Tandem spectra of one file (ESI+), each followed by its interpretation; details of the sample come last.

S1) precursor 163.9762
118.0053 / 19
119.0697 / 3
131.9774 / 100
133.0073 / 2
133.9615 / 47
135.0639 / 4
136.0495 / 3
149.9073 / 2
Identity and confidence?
Reads as inorganic or metal-containing ion. This scan alone may not settle the call. It comes off at 18.0 min.

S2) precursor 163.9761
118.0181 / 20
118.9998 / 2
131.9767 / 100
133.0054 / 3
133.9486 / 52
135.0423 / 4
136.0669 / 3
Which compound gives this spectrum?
Reads as inorganic or metal-containing ion. This scan alone may not settle the call. It comes off at 18.1 min.

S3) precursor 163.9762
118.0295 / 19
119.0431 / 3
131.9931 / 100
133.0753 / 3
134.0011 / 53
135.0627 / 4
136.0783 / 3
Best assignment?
Reads as inorganic or metal-containing ion. This scan alone may not settle the call. It comes off at 18.1 min.

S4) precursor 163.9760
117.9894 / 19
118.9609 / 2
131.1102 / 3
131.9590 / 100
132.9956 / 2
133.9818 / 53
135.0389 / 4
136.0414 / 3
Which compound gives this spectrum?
Probably not a sample metabolite as such: iron adduct ion, FeC3H8O4+. This scan alone may not settle the call. It comes off at 18.1 min.

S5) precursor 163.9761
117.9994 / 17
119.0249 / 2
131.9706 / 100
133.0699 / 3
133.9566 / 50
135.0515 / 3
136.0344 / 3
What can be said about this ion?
Reads as inorganic or metal-containing ion. It comes off at 18.1 min.

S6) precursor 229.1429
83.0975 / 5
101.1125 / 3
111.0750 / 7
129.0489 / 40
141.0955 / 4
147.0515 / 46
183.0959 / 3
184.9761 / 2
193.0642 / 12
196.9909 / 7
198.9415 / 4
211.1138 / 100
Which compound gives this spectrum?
Best ion formula, uncertain: C12H21O4+. This scan alone may not settle the call. Some main peaks are unassigned, so the spectrum may be mixed. It comes off at 18.1 min.

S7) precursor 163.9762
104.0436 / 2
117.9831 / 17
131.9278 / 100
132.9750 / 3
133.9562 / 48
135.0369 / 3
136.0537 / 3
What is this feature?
Reads as inorganic or metal-containing ion. This scan alone may not settle the call. It comes off at 18.1 min.

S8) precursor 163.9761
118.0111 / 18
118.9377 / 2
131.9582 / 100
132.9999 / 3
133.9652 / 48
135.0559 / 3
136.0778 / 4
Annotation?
Reads as inorganic or metal-containing ion. This scan alone may not settle the call. It comes off at 18.1 min.

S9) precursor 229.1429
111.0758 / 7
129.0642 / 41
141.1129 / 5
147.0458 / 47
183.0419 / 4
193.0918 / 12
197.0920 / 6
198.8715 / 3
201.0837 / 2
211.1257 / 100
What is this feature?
Best ion formula, uncertain: C12H21O4+. This scan alone may not settle the call. Some main peaks are unassigned, so the spectrum may be mixed. It comes off at 18.1 min.

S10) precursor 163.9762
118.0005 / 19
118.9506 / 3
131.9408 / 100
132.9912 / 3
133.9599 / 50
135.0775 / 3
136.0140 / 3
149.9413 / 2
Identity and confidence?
Reads as inorganic or metal-containing ion. This scan alone may not settle the call. It comes off at 18.2 min.

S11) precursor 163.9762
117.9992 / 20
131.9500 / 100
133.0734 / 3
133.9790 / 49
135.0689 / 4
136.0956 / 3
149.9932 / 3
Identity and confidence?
Reads as inorganic or metal-containing ion. This scan alone may not settle the call. It comes off at 18.2 min.

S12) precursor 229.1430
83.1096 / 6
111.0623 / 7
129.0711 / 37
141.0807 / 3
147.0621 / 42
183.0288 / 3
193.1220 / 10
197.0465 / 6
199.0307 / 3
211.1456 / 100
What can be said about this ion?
Composition C12H21O4+; not identified further. This scan alone may not settle the call. Some main peaks are unassigned, so the spectrum may be mixed. It comes off at 18.2 min.

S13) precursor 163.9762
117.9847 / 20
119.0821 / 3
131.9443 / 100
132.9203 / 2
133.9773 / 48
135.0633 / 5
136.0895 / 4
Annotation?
Reads as inorganic or metal-containing ion. This scan alone may not settle the call. It comes off at 18.2 min.

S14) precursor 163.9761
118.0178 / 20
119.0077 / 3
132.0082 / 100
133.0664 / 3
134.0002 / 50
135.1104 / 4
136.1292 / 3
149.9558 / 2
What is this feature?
Reads as inorganic or metal-containing ion. This scan alone may not settle the call. It comes off at 18.2 min.

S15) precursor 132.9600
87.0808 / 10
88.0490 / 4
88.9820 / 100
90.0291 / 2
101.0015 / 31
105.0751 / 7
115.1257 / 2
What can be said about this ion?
Reads as inorganic or metal-containing ion. This scan alone may not settle the call. It comes off at 18.2 min.

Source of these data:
Species: Homo sapiens
Mass spectrometer: LTQ Orbitrap Velos (Thermo Scientific)
Preparation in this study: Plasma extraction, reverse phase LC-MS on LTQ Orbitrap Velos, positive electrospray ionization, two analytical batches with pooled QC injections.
Material: maternal plasma
Title: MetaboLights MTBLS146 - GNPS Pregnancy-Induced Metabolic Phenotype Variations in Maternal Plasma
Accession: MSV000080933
